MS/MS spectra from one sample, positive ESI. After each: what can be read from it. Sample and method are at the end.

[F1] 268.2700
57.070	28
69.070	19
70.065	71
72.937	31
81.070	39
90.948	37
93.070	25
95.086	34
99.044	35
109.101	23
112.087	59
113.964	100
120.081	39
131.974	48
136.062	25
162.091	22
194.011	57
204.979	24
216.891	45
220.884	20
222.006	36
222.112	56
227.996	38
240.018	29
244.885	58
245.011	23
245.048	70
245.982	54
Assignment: By mass alone: 57.070 C4H9+. No confident formula. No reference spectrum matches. Observed at 0.5 min.

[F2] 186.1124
55.055	25	C4H7+
57.070	7	C4H9+
69.070	52	C5H9+
71.050	7	C4H7O+
79.054	9	C6H7+
81.070	9	C6H9+
83.086	43	C6H11+
88.022	26
93.070	16	C7H9+ loss of C2H7NO3
95.086	18	C7H11+ loss of C2H5NO3
97.065	9	C6H9O+ loss of C3H7NO2
97.101	16	C7H13+ loss of C2H3NO3
99.080	7	C6H11O+ loss of C3H5NO2
107.086	18	C8H11+ loss of CH5NO3
111.080	8	C7H11O+ loss of C2H5NO2
121.101	15
123.081	10
125.060	31	C7H9O2+ loss of C2H7NO
125.096	8
126.091	100	C7H12NO+ loss of C2H4O2
139.111	7
149.096	6
149.133	6
153.055	47
154.060	6
170.057	70
171.061	8
186.113	23	C9H16NO3+ precursor
Assignment: Tentative composition C9H16NO3+. Confidence 0.78. Observed at 0.2 min.

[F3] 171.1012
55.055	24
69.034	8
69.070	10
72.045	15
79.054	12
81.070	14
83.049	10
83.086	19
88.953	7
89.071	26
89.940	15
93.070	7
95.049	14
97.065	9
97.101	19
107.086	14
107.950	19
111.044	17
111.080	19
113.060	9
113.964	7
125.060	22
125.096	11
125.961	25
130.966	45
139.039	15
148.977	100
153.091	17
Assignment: Likely formula C9H14O3 ([M+H]+, ion C9H15O3+). Some main peaks are unassigned, so the spectrum may be mixed. Observed at 0.6 min.

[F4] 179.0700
55.018	15	C3H3O+
67.055	18	C5H7+
68.050	6
69.070	10
81.070	45	C6H9+ loss of C4H2O3
88.022	12
91.054	7	C7H7+ loss of C3H4O3
95.049	5	C6H7O+ loss of C4H4O2
95.060	27
95.086	43	C7H11+ loss of C3O3
105.070	21	C8H9+ loss of C2H2O3
107.085	5	C8H11+ loss of C2O3
109.101	37
119.049	33	C8H7O+ loss of C2H4O2
119.085	23
120.056	5
123.117	28
133.065	11	C9H9O+ loss of CH2O2
133.101	29
137.060	6	C8H9O2+ loss of C2H2O
137.082	100
147.044	69	C9H7O2+ loss of CH4O
151.075	5	C9H11O2+ loss of CO
161.060	19	C10H9O2+ loss of H2O
161.083	5
161.096	13
161.132	6
179.070	31	C10H11O3+ precursor
Assignment: The ion is C10H11O3+. Confidence 1.00. Observed at 0.2 min.

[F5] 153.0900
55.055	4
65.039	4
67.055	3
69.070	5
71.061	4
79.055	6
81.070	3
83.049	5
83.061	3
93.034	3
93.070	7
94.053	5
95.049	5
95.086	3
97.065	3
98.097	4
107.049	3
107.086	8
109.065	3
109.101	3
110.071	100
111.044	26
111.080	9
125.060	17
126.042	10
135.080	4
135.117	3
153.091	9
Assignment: Likely formula C9H12O2 ([M+H]+, ion C9H13O2+). Observed at 0.3 min.

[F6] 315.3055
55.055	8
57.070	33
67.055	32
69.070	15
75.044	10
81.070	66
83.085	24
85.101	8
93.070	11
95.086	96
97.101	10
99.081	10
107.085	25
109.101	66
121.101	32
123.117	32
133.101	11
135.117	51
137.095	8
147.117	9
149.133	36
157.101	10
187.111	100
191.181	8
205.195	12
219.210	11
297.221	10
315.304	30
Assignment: By mass alone: 149.133 C11H17+, 147.117 C11H15+, 135.117 C10H15+, 123.117 C9H15+, 109.101 C8H13+, 107.085 C8H11+, 97.101 C7H13+, 95.086 C7H11+, 93.070 C7H9+, 85.101 C6H13+, 83.085 C6H11+, 81.070 C6H9+, 75.044 C3H7O2+, 69.070 C5H9+, 67.055 C5H7+, 57.070 C4H9+, 55.055 C4H7+. No confident formula. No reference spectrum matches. Observed at 0.5 min.

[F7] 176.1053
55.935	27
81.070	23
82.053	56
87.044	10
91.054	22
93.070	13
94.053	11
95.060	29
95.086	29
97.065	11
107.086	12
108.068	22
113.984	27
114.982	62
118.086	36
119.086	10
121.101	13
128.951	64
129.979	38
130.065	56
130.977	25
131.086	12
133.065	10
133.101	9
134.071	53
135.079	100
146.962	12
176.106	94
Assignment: By mass alone: 131.086 C10H11+, 130.065 C9H8N+, 119.086 C9H11+, 107.086 C8H11+, 95.086 C7H11+, 93.070 C7H9+, 91.054 C7H7+, 81.070 C6H9+. No confident formula. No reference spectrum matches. Observed at 0.5 min.

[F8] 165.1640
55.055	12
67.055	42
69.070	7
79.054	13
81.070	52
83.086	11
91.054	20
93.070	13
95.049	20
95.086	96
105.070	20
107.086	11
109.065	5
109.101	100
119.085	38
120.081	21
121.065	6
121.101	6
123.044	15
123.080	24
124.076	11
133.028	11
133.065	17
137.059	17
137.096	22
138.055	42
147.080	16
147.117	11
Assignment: Neutral losses: C4H8 to 109.101. By mass alone: 109.101 C8H13+, 107.086 C8H11+, 95.086 C7H11+, 93.070 C7H9+, 83.086 C6H11+, 81.070 C6H9+, 79.054 C6H7+, 69.070 C5H9+, 67.055 C5H7+, 55.055 C4H7+. Ranked ion formulas (unconfirmed): C12H21+ (42% of fragment height). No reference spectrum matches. Observed at 0.2 min.

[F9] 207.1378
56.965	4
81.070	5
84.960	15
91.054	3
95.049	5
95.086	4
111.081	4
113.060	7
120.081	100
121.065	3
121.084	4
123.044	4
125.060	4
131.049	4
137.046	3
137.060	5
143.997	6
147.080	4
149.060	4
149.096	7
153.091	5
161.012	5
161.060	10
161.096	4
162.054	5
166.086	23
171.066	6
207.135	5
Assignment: By mass alone: 81.070 C6H9+. No confident formula. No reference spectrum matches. Observed at 0.6 min.

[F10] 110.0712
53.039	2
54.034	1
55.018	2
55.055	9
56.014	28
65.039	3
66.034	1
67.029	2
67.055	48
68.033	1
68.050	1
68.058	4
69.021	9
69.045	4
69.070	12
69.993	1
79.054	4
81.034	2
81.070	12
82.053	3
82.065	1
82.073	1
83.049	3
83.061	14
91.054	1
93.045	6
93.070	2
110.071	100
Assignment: Likely formula C5H7N3 ([M+H]+, ion C5H8N3+). Observed at 0.5 min.

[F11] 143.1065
55.018	5	C3H3O+ loss of C5H12O
55.055	78	C4H7+ loss of C4H8O2
57.034	9	C3H5O+ loss of C5H10O
57.070	21	C4H9+ loss of C4H6O2
67.055	10	C5H7+ loss of C3H8O2
69.034	17	C4H5O+ loss of C4H10O
69.070	100	C5H9+ loss of C3H6O2
71.049	29	C4H7O+ loss of C4H8O
71.086	78	C5H11+ loss of C3H4O2
72.081	5
72.089	11
73.029	10	C3H5O2+ loss of C5H10
79.055	20	C6H7+ loss of C2H8O2
81.070	19	C6H9+ loss of C2H6O2
83.049	16	C5H7O+ loss of C3H8O
83.086	68	C6H11+ loss of C2H4O2
85.065	19	C5H9O+ loss of C3H6O
96.081	16
97.028	5
97.065	28	C6H9O+ loss of C2H6O
97.101	49	C7H13+ loss of CH2O2
98.060	7
107.086	25	C8H11+ loss of 2 H2O
114.091	49
115.095	8
125.060	9
125.096	29
143.107	25	C8H15O2+ precursor
Assignment: Likely formula C8H14O2 ([M+H]+, ion C8H15O2+). Confidence 0.80. Observed at 0.3 min.
Ranked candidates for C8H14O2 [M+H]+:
  CCCC1CCCC(=O)O1 10%
  other 90%

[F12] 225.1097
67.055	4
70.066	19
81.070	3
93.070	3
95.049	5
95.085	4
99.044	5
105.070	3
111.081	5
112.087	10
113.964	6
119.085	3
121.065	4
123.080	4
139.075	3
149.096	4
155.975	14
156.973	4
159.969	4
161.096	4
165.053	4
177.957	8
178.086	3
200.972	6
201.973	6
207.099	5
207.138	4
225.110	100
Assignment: Neutral losses: H2O to 207.099. By mass alone: 95.085 C7H11+, 81.070 C6H9+, 70.066 C4H8N+, 67.055 C5H7+. No confident formula. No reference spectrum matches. Observed at 0.6 min.

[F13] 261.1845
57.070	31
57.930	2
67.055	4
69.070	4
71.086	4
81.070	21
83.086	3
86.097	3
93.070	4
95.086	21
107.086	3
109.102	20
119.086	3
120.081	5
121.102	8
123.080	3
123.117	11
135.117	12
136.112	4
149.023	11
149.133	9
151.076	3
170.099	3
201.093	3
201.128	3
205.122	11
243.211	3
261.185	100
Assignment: Neutral losses: C4H8 to 205.122. By mass alone: 151.076 C9H11O2+, 149.133 C11H17+, 135.117 C10H15+, 123.117 C9H15+, 119.086 C9H11+, 109.102 C8H13+, 107.086 C8H11+, 95.086 C7H11+, 93.070 C7H9+, 86.097 C5H12N+, 83.086 C6H11+, 81.070 C6H9+, 71.086 C5H11+, 69.070 C5H9+, 67.055 C5H7+, 57.070 C4H9+. No confident formula. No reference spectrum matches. Observed at 0.4 min.

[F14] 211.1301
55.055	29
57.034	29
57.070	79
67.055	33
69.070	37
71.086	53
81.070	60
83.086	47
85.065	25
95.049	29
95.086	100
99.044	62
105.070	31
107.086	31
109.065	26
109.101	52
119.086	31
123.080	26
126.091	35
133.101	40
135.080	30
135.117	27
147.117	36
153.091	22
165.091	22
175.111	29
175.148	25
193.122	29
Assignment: By mass alone: 83.086 C6H11+, 71.086 C5H11+, 69.070 C5H9+, 57.070 C4H9+, 57.034 C3H5O+, 55.055 C4H7+. No confident formula. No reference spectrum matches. Observed at 0.5 min.

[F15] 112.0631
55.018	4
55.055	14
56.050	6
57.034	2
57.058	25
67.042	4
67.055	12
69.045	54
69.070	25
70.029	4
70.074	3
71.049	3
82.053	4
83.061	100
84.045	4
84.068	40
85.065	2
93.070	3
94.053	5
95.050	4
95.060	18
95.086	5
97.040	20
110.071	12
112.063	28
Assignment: Neutral losses: CO to 84.068. By mass alone: 97.040 C4H5N2O+, 95.060 C5H7N2+, 83.061 C4H7N2+, 69.045 C3H5N2+, 67.055 C5H7+, 56.050 C3H6N+, 55.055 C4H7+. No confident formula. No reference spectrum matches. Observed at 0.3 min.

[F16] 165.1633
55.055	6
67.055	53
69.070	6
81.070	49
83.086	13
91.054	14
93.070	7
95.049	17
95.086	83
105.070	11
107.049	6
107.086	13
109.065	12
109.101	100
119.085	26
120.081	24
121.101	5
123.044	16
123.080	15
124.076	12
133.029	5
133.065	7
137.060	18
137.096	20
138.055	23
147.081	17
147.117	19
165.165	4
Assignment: Neutral losses: C4H8 to 109.101. By mass alone: 109.101 C8H13+, 107.086 C8H11+, 95.086 C7H11+, 93.070 C7H9+, 83.086 C6H11+, 81.070 C6H9+, 69.070 C5H9+, 67.055 C5H7+, 55.055 C4H7+. Ranked ion formulas (unconfirmed): C12H21+ (41% of fragment height). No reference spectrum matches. Observed at 0.5 min.

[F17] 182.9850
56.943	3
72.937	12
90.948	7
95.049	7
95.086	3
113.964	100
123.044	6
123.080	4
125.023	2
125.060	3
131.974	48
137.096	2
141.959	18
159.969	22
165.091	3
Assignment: Reads as inorganic or metal-containing ion. Confidence 0.80. Observed at 0.6 min.

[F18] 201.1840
55.055	10	C4H7+
57.070	100	C4H9+
67.055	13	C5H7+
69.070	23	C5H9+
71.086	48	C5H11+
74.097	6
81.070	24	C6H9+
83.040	6
83.086	14	C6H11+
89.060	38
93.070	9	C7H9+
95.049	8
95.086	23	C7H11+
103.075	29	C5H11O2+ loss of C7H14
109.101	14	C8H13+ loss of C4H12O2
114.055	24
119.086	10
137.096	10
141.054	10
145.123	6	C8H17O2+ loss of C4H8
159.116	6
161.082	35
165.057	6
165.091	6
169.050	36
178.125	6
179.093	14
201.185	11	C12H25O2+ precursor
Assignment: Tentatively Dodecanoic acid, CCCCCCCCCCCC(=O)O or a related isomer (C12H24O2, [M+H]+). Class: Fatty Acyls. Confidence 0.66. Observed at 0.5 min.
Ranked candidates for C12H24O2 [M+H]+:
  Dodecanoic acid, CCCCCCCCCCCC(=O)O 29%
  other 71%

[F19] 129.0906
55.018	9	C3H3O+ loss of C4H10O
55.055	61	C4H7+ loss of C3H6O2
57.034	3
57.070	3
59.050	5	C3H7O+ loss of C4H6O
67.055	8	C5H7+ loss of C2H6O2
69.034	5	C4H5O+ loss of C3H8O
69.070	100	C5H9+ loss of C2H4O2
71.049	11	C4H7O+ loss of C3H6O
73.029	3
73.065	3
82.065	4
83.049	38	C5H7O+ loss of C2H6O
83.086	49	C6H11+ loss of CH2O2
84.044	12
84.081	2
86.060	3
87.044	2
93.070	3
101.059	10	C5H9O2+ loss of C2H4
111.044	11
111.081	16	C7H11O+ loss of H2O
129.091	8	C7H13O2+ precursor
Assignment: Likely formula C7H12O2 ([M+H]+, ion C7H13O2+). Confidence 0.89. Observed at 0.2 min.

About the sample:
Organism or sample type: Homo sapiens
Mass spectrometer: Q Exactive
Preparation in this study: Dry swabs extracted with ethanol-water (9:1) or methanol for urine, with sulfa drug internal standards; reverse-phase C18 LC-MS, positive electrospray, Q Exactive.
Clinical group: healthy
Extract: ethanol-water (9:1)
Method: C18 positive ESI, Q Exactive
Material: anal region
Data set: Amerindians UrbanizationGradient
Tags: feces, urine, skin, urban
